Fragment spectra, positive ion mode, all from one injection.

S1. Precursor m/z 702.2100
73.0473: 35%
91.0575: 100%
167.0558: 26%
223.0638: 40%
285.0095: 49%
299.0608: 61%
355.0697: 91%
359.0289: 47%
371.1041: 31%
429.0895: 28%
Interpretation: Reads as siloxane background ion. Eluted at 556 s.

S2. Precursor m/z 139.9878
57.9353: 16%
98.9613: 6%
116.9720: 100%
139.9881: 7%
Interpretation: Reads as inorganic or metal-containing ion. Eluted at 570 s.

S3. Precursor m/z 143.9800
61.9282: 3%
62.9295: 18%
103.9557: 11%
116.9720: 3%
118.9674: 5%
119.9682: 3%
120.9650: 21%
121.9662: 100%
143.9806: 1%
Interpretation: Reads as inorganic or metal-containing ion. Eluted at 580 s.

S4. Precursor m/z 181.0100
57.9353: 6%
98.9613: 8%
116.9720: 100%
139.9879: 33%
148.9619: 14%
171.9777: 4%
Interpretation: Reads as inorganic or metal-containing ion. Eluted at 608 s.

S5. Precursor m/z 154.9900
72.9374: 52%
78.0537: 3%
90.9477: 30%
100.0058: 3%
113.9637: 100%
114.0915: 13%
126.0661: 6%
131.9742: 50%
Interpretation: Reads as inorganic or metal-containing ion. Eluted at 551 s.

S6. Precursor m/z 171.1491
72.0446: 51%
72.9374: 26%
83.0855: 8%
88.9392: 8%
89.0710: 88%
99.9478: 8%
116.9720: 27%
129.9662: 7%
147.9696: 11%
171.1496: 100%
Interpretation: Tentatively 3-Cyclohexyl-1,1-dimethylurea, CN(C)C(=O)NC1CCCCC1 (C9H18N2O, [M+H]+). This scan alone may not settle the call. Eluted at 580 s.
Peaks:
- 171.1496 precursor
- 89.0710 C3H9N2O+ (C6H10 lost)
- 83.0855 C6H11+ (C3H8N2O lost)
- 72.0446 C3H6NO+ (C6H13N lost)
Structure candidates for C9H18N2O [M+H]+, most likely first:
- 3-Cyclohexyl-1,1-dimethylurea, CN(C)C(=O)NC1CCCCC1: 50%
- other: 50%

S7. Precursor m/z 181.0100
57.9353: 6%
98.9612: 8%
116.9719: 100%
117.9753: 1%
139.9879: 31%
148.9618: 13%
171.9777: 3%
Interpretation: Reads as inorganic or metal-containing ion. Eluted at 668 s.

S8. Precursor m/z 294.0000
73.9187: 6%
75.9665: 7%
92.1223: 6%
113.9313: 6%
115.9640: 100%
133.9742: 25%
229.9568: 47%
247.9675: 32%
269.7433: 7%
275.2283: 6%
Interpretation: Reads as inorganic or metal-containing ion. Eluted at 575 s.

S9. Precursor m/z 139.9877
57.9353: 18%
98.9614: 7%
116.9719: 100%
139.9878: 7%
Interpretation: Reads as inorganic or metal-containing ion. Eluted at 600 s.

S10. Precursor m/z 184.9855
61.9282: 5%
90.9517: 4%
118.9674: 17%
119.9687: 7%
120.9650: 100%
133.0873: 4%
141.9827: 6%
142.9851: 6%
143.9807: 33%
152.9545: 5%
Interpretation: Reads as inorganic or metal-containing ion. Eluted at 696 s.

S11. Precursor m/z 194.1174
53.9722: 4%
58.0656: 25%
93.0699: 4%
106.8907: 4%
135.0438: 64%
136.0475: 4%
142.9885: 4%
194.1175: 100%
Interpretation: Best ion formula, uncertain: C11H16NO2+. Eluted at 696 s.
Peaks:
- 194.1175 precursor
- 135.0438 C8H7O2+ (C3H9N lost)
- 93.0699 C7H9+
- 58.0656 C3H8N+
Structure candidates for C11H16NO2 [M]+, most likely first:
- (3-carboxyphenyl)methyl-trimethylazanium, C[N+](C)(C)Cc1cccc(C(=O)O)c1: 47%
- (4-carboxyphenyl)methyl-trimethylazanium, C[N+](C)(C)Cc1ccc(C(=O)O)cc1: 5%
- other: 48%

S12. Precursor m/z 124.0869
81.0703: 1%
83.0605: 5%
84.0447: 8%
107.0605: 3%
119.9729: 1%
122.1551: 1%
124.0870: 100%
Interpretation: Composition C6H10N3+; not identified further. Likely class: Diazines. Eluted at 568 s.
Peaks:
- 124.0870 precursor
- 107.0605 C6H7N2+ (NH3 lost)
- 83.0605 C4H7N2+ (C2H3N lost)

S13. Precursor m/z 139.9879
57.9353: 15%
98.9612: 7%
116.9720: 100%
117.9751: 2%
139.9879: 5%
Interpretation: Reads as inorganic or metal-containing ion. Eluted at 660 s.

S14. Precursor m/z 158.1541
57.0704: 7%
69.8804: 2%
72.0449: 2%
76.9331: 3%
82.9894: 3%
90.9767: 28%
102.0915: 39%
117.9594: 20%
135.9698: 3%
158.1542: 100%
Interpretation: Likely formula C9H19NO ([M+H]+, ion C9H20NO+). Eluted at 559 s.

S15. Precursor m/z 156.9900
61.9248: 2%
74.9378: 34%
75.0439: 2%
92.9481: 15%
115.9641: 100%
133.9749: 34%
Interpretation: Reads as inorganic or metal-containing ion. Eluted at 582 s.

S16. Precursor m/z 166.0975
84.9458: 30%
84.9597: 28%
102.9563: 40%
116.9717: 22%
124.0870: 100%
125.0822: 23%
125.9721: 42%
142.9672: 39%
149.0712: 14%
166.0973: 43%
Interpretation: Likely formula C8H11N3O ([M+H]+, ion C8H12N3O+). Eluted at 557 s.

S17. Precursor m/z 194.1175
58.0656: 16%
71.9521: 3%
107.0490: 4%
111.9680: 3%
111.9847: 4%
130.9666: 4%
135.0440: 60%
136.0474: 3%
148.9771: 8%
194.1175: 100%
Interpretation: Likely formula C11H15NO2 ([M+H]+, ion C11H16NO2+). This scan alone may not settle the call. Eluted at 548 s.
Peaks:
- 194.1175 precursor
- 135.0440 C8H7O2+ (C3H9N lost)
- 107.0490 C7H7O+ (C4H9NO lost)
- 58.0656 C3H8N+
Structure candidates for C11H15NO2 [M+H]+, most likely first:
- Butyl 4-aminobenzoate, CCCCOC(=O)c1ccc(N)cc1: 29%
- pentyl pyridine-4-carboxylate, CCCCCOC(=O)c1ccncc1: 4%
- other: 67%

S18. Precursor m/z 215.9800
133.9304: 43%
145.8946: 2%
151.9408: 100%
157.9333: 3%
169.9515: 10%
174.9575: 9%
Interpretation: Reads as inorganic or metal-containing ion. Eluted at 571 s.

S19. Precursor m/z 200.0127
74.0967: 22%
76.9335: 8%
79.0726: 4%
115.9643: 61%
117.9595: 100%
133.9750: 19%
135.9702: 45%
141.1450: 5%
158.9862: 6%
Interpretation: Reads as inorganic or metal-containing ion. Eluted at 583 s.

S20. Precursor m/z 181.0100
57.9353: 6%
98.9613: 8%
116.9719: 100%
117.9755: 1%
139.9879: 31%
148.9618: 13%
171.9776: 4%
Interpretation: Reads as inorganic or metal-containing ion. Eluted at 698 s.

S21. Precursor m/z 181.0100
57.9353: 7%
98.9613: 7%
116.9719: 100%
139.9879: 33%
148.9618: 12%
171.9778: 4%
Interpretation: Reads as inorganic or metal-containing ion. Eluted at 638 s.

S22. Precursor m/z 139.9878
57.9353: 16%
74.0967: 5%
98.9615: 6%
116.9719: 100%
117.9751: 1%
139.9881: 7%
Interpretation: Reads as inorganic or metal-containing ion. Eluted at 691 s.

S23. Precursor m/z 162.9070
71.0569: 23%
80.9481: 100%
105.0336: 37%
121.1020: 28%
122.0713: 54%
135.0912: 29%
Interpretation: Reads as inorganic or metal-containing ion. This scan alone may not settle the call. Eluted at 553 s.

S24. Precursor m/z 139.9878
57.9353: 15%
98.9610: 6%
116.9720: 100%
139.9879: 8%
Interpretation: Reads as inorganic or metal-containing ion. Eluted at 630 s.

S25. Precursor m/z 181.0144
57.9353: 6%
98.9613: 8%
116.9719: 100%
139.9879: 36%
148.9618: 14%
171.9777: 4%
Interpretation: Reads as inorganic or metal-containing ion. Eluted at 577 s.

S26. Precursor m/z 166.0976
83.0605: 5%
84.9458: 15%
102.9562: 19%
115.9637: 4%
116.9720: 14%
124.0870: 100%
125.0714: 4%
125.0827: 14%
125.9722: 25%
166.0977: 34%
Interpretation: Likely formula C8H11N3O ([M+H]+, ion C8H12N3O+). Eluted at 682 s.
Peaks:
- 166.0977 precursor
- 125.0714 C6H9N2O+ (C2H3N lost)
- 124.0870 C6H10N3+ (C2H2O lost)
- 83.0605 C4H7N2+ (C4H5NO lost)
Structure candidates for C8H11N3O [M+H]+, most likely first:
- N-(4,6-dimethylpyrimidin-2-yl)acetamide, CC(=O)Nc1nc(C)cc(C)n1: 8%
- N-(2,6-dimethylpyrimidin-4-yl)acetamide, CC(=O)Nc1cc(C)nc(C)n1 (in silico): 4%
- 1-(4,6-dimethyl-1,3,5-triazin-2-yl)propan-2-one, CC(=O)Cc1nc(C)nc(C)n1: 4%
- other: 84%

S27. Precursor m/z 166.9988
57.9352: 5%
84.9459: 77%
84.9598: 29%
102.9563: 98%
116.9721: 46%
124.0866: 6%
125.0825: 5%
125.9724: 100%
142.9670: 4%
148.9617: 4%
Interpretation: Reads as inorganic or metal-containing ion. Eluted at 574 s.

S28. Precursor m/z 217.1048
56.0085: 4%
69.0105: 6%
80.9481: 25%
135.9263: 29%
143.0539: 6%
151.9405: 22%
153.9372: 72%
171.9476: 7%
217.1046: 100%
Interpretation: Reads as inorganic or metal-containing ion. Eluted at 556 s.

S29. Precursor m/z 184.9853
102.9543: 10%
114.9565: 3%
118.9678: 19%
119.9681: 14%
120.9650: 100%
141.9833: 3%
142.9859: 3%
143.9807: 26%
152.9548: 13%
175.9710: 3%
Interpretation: Reads as inorganic or metal-containing ion. Eluted at 636 s.

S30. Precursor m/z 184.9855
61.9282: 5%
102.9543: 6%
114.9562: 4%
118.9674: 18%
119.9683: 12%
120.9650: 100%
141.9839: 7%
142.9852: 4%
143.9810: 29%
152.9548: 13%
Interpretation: Reads as inorganic or metal-containing ion. Eluted at 576 s.

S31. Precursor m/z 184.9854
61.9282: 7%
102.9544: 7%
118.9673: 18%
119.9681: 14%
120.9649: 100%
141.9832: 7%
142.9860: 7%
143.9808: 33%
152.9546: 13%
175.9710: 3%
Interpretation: Reads as inorganic or metal-containing ion. Eluted at 606 s.

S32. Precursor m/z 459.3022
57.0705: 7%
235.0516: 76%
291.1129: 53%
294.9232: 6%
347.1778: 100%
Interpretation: Likely formula C28H43O3P ([M+H]+, ion C28H44O3P+). Likely class: Benzene and substituted derivatives. Eluted at 548 s.
Peaks:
- 347.1778 C20H28O3P+
- 235.0516 C12H12O3P+
- 57.0705 C4H9+
Structure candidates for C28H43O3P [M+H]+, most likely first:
- bis(2,4-ditert-butylphenyl) hydrogen phosphite, CC(C)(C)c1ccc(OP(O)Oc2ccc(C(C)(C)C)cc2C(C)(C)C)c(C(C)(C)C)c1: 49%
- bis(3,5-ditert-butylphenyl) hydrogen phosphite, CC(C)(C)c1cc(OP(O)Oc2cc(C(C)(C)C)cc(C(C)(C)C)c2)cc(C(C)(C)C)c1: 3%
- bis(3,4-ditert-butylphenyl) hydrogen phosphite, CC(C)(C)c1ccc(OP(O)Oc2ccc(C(C)(C)C)c(C(C)(C)C)c2)cc1C(C)(C)C: 3%
- other: 45%

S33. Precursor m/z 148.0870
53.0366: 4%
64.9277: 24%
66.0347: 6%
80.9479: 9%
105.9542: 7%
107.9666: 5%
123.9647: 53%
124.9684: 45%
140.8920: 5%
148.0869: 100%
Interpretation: Best ion formula, uncertain: C8H10N3+. Much of the strong signal is not assigned to this ion. Eluted at 556 s.

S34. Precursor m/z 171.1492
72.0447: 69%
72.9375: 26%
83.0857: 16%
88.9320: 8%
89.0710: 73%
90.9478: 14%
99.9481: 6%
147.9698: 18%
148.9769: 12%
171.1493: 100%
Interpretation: Tentatively 3-Cyclohexyl-1,1-dimethylurea, CN(C)C(=O)NC1CCCCC1 (C9H18N2O, [M+H]+). Eluted at 549 s.
Peaks:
- 171.1493 precursor
- 89.0710 C3H9N2O+ (C6H10 lost)
- 83.0857 C6H11+ (C3H8N2O lost)
- 72.0447 C3H6NO+ (C6H13N lost)
Structure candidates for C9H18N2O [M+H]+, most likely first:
- 3-Cyclohexyl-1,1-dimethylurea, CN(C)C(=O)NC1CCCCC1: 58%
- other: 42%

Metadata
Instrument: Q Exactive
Run type: blank
Project: Fecal characterization test dataset
